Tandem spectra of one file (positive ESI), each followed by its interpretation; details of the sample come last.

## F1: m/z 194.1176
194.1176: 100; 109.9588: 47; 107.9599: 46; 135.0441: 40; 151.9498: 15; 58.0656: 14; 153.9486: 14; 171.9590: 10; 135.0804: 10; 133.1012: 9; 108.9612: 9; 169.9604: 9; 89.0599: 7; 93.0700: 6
Losses from the precursor: C3H9N to 135.0441. Ion C11H16NO2+, likely [M+H]+ of C11H15NO2; structure open. RT = 163 s

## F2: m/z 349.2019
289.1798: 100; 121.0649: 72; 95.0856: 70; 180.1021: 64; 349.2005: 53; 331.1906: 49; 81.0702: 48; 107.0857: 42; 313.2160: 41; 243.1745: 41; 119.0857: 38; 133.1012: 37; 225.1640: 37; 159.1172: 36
Losses from the precursor: H2O to 331.1906, C2H4O2 to 289.1798. Ion C20H29O5+, likely [M+H]+ of C20H28O5; structure open. (p = 0.84). RT = 165 s

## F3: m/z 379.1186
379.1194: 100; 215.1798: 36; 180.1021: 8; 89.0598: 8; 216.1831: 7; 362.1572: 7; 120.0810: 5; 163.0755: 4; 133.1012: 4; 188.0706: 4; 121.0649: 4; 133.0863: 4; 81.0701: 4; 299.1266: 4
By mass alone: 133.1012 C10H13+, 120.0810 C8H10N+, 89.0598 C4H9O2+. Possible markers: 89.0598 (polyethylene glycol unit). Formula: undetermined. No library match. RT = 166 s

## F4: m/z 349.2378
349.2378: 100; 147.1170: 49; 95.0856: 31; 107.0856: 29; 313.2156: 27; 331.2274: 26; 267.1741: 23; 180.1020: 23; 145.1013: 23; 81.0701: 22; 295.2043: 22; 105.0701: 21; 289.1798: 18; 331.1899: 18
Losses from the precursor: H2O to 331.2274, 2 H2O to 313.2156. Tentatively Alfadolone, CC12CC(=O)C3C(CCC4CC(O)CCC43C)C1CCC2C(=O)CO (C21H32O4, [M+H]+). (p = 0.51). RT = 166 s.
Structure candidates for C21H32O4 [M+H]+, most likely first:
- 0.51 Alfadolone, CC12CC(=O)C3C(CCC4CC(O)CCC43C)C1CCC2C(=O)CO
- 0.08 CC(=O)C1(O)CCC2C3CCC4CC(O)CCC4(C)C3C(=O)CC21C
- 0.41 not listed

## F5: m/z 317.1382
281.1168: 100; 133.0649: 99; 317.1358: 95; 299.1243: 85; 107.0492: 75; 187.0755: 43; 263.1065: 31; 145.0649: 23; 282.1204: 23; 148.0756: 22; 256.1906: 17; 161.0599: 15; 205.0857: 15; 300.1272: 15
Losses from the precursor: 2 H2O to 281.1168, 3 H2O to 263.1065. Tentative composition C16H22NaO5+. A better scan would help confirm this. (p = 0.74). RT = 167 s

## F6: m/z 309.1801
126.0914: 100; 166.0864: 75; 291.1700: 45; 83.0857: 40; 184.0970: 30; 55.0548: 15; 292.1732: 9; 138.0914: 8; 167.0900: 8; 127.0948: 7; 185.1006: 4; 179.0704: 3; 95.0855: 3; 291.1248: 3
Losses from the precursor: H2O to 291.1700. Tentative composition C16H25N2O4+. This spectrum alone may not be enough to confirm it. (p = 0.55). RT = 169 s

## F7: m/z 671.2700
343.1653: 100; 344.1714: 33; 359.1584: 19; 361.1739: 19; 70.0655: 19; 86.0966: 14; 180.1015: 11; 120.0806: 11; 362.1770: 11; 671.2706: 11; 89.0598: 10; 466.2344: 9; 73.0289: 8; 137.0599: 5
By mass alone: 120.0806 C8H10N+, 86.0966 C5H12N+, 70.0655 C4H8N+. Possible markers: 70.0655 (proline immonium). Formula: undetermined. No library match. RT = 169 s

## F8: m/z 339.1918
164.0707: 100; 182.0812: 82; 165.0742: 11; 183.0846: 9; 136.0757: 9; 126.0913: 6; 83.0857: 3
Tentative composition C20H28NaO3+. This ion alone may not settle the call. Much of the strong signal is not assigned to this ion. RT = 170 s

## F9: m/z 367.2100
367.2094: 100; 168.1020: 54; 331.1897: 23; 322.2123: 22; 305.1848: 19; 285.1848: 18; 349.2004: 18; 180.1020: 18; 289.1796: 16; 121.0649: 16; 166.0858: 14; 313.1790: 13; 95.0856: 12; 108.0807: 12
Losses from the precursor: H2O to 349.2004, 2 H2O to 331.1897, 3 H2O to 313.1790. Ion C20H31O6+, likely [M+H]+ of C20H30O6; structure open. A better scan would help confirm this. (p = 0.73). RT = 174 s

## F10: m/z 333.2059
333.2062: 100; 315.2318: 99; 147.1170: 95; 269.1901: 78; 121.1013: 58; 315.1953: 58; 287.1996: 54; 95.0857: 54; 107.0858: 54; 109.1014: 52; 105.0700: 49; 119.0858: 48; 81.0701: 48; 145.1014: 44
Losses from the precursor: H2O to 315.1953, CH2O2 to 287.1996, CH2O2 + H2O to 269.1901. Ion C20H29O4+, likely [M+H]+ of C20H28O4; structure open. (p = 0.75). RT = 175 s

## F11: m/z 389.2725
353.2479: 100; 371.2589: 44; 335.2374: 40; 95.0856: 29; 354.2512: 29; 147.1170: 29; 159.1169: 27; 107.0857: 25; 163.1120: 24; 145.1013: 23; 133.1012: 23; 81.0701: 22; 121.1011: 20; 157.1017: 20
By mass alone: 159.1169 C12H15+, 147.1170 C11H15+, 95.0856 C7H11+. Formula: undetermined. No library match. RT = 176 s

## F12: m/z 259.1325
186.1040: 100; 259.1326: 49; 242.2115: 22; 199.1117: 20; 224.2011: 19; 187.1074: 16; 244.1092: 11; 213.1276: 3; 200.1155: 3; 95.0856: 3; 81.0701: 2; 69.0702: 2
Losses from the precursor: C2H4O2 to 199.1117. Ion C16H19O3+, likely [M+H]+ of C16H18O3; structure open. (p = 0.76). RT = 179 s

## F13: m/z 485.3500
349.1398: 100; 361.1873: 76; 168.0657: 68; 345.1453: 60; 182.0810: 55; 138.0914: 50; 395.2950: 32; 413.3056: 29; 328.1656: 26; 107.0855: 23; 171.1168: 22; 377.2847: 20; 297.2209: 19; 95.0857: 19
By mass alone: 171.1168 C13H15+, 107.0855 C8H11+, 95.0857 C7H11+. Formula: undetermined. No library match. RT = 182 s

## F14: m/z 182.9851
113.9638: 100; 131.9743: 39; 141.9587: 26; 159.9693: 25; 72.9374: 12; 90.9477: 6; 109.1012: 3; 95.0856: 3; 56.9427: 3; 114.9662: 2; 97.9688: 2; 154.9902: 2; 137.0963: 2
Reads as inorganic or metal-containing ion. (p = 0.80). RT = 182 s

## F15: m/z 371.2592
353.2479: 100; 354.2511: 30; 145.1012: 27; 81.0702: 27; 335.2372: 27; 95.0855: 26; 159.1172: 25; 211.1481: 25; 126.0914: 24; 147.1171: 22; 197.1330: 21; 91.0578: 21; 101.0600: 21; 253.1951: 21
Losses from the precursor: H2O to 353.2479, 2 H2O to 335.2372. Ion C24H35O3+, likely [M+H-2H2O]+ of C24H38O5; structure open. Likely class: Steroids and steroid derivatives. A better scan would help confirm this. (p = 0.79). RT = 184 s.
Structure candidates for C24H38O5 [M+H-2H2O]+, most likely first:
- 0.11 3-Dehydrocholic acid, CC(CCC(=O)O)C1CCC2C3C(O)CC4CC(=O)CCC4(C)C3CC(O)C12C
- 0.04 CC(CCC(=O)O)C1CCC2C3C(O)C(=O)C4CC(O)CCC4(C)C3CCC12C
- 0.85 not listed

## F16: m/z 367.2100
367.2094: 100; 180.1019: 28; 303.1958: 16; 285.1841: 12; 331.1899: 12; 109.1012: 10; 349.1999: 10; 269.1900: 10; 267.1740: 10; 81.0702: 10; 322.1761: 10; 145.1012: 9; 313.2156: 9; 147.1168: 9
Losses from the precursor: H2O to 349.1999, 2 H2O to 331.1899, CH2O2 + H2O to 303.1958. Tentative composition C20H31O6+. A better scan would help confirm this. (p = 0.78). RT = 186 s

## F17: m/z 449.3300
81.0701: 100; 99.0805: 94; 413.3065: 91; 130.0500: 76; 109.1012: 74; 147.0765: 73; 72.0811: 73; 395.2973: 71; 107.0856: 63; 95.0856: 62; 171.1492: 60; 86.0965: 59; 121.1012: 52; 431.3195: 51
Losses from the precursor: H2O to 431.3195, 3 H2O to 395.2973. By mass alone: 130.0500 C5H8NO3+, 109.1012 C8H13+, 81.0701 C6H9+. Formula: undetermined. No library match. RT = 190 s

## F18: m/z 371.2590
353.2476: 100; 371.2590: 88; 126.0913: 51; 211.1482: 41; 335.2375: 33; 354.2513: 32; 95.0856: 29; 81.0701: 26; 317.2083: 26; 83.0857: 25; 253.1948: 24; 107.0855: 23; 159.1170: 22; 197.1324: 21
Losses from the precursor: H2O to 353.2476, 2 H2O to 335.2375. Ion C24H35O3+, likely [M+H-2H2O]+ of C24H38O5; structure open. Likely class: Steroids and steroid derivatives. (p = 0.82). RT = 194 s

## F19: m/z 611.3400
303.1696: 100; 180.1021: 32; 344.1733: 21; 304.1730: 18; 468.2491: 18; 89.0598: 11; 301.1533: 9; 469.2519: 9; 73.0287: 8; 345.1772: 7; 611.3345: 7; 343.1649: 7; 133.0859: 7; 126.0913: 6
Ion C33H47N4O7+, likely [M+H]+ of C33H46N4O7; structure open. Likely class: Tetrapyrroles and derivatives. (p = 0.84). RT = 204 s

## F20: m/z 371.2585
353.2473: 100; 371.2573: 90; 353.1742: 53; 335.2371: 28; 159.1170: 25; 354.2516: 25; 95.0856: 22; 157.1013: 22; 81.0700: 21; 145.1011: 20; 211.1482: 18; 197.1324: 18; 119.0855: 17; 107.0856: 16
Losses from the precursor: H2O to 353.2473, 2 H2O to 335.2371. Ion C24H35O3+, likely [M+H-2H2O]+ of C24H38O5; structure open. Likely class: Steroids and steroid derivatives. (p = 0.77). RT = 206 s.
Structure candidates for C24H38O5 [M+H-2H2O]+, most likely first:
- 0.12 CC(CCC(=O)O)C1CCC2C3C(=CC(O)C12C)C1(C)CCC(O)CC1CC3O
- 0.10 CC(CCC(=O)O)C1CCC2C3C(=O)C(O)C4CC(O)CCC4(C)C3CCC12C
- 0.03 CC(CCC(=O)O)C1CCC2C3C(O)C=C4CC(O)CCC4(C)C3C(O)CC12C
- 0.75 not listed

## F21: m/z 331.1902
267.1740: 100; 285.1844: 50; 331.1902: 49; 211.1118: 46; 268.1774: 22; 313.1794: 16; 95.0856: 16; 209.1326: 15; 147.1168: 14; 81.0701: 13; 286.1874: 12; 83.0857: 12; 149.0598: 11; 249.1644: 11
Losses from the precursor: H2O to 313.1794, CH2O2 to 285.1844, CH2O2 + H2O to 267.1740. Ion C20H27O4+, likely [M+H]+ of C20H26O4; structure open. (p = 0.84). RT = 208 s.
Structure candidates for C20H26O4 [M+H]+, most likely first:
- 0.35 15-Hydroxy-7-oxodehydroabietic acid, CC(C)(O)c1ccc2c(c1)C(=O)CC1C(C)(C(=O)O)CCCC21C
- 0.09 C=C1C(=O)C23CCC4C(C)(C(=O)O)CCCC4(C)C2=CCC1(O)C3
- 0.07 C=C(CO)c1ccc2c(c1)C(O)CC1C(C)(C(=O)O)CCCC21C
- 0.04 C=C1C(=O)C23CC1CC=C2C1(C)CCCC(C)(C(=O)O)C1C(O)C3
- 0.45 not listed

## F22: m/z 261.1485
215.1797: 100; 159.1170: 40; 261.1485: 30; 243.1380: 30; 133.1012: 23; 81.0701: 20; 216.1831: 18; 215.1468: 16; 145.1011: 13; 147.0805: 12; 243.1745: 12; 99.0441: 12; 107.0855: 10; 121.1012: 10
Losses from the precursor: H2O to 243.1380. Composition C16H21O3+; not identified further. (p = 1.00). RT = 213 s

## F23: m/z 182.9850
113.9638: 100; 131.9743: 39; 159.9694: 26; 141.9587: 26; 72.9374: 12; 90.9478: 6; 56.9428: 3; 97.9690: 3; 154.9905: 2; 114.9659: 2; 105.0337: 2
Reads as inorganic or metal-containing ion. (p = 0.80). RT = 214 s

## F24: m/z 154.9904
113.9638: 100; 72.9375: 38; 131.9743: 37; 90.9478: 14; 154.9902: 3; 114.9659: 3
Reads as inorganic or metal-containing ion. (p = 0.80). RT = 218 s

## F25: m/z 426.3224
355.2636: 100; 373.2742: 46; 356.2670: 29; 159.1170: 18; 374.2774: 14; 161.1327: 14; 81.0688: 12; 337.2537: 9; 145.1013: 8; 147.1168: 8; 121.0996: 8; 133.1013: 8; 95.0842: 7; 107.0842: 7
Likely Muricholic acid, CC(CCC(=O)O)C1CCC2C3C(O)C(O)C4CC(O)CCC4(C)C3CCC12C (C24H40O5, [M+NH4]+). Likely class: Steroids and steroid derivatives. (p = 0.72). RT = 224 s.
Structure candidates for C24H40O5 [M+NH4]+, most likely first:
- 0.72 Muricholic acid, CC(CCC(=O)O)C1CCC2C3C(O)C(O)C4CC(O)CCC4(C)C3CCC12C
- 0.05 CC(CCC(=O)O)C1CCC2C3C(O)CC4CC(O)CCC4(C)C3C(O)CC12C
- 0.23 not listed

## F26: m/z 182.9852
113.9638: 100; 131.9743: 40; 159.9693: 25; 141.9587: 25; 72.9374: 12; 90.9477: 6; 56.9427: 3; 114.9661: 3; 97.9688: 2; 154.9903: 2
Reads as inorganic or metal-containing ion. (p = 0.80). RT = 226 s

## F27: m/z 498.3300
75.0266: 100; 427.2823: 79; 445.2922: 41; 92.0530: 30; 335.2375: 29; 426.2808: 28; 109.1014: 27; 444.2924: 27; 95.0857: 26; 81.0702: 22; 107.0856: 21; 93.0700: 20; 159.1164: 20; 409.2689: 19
By mass alone: 109.1014 C8H13+, 95.0857 C7H11+, 81.0702 C6H9+. Formula: undetermined. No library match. RT = 233 s

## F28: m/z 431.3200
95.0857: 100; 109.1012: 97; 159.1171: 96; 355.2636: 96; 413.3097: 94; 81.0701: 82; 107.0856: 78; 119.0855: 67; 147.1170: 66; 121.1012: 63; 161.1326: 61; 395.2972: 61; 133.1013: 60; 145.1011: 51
Losses from the precursor: H2O to 413.3097, 2 H2O to 395.2972. By mass alone: 159.1171 C12H15+, 109.1012 C8H13+, 95.0857 C7H11+. Formula: undetermined. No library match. RT = 233 s

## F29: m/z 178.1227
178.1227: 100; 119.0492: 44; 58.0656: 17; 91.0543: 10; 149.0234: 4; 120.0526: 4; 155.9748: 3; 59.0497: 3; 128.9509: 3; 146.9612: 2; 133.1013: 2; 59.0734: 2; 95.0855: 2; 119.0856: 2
Losses from the precursor: C3H9N to 119.0492. Tentatively trimethyl(phenacyl)azanium, C[N+](C)(C)CC(=O)c1ccccc1 (C11H16NO, [M]+). (p = 0.61). RT = 233 s.
Structure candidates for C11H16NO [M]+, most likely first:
- 0.61 trimethyl(phenacyl)azanium, C[N+](C)(C)CC(=O)c1ccccc1
- 0.39 not listed

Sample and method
Source: Rattus norvegicus
MS platform: Q Exactive
Preparation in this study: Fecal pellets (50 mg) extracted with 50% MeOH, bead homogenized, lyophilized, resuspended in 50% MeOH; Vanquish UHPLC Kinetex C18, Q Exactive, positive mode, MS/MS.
Material: feces
Dataset: ONR RatStudy
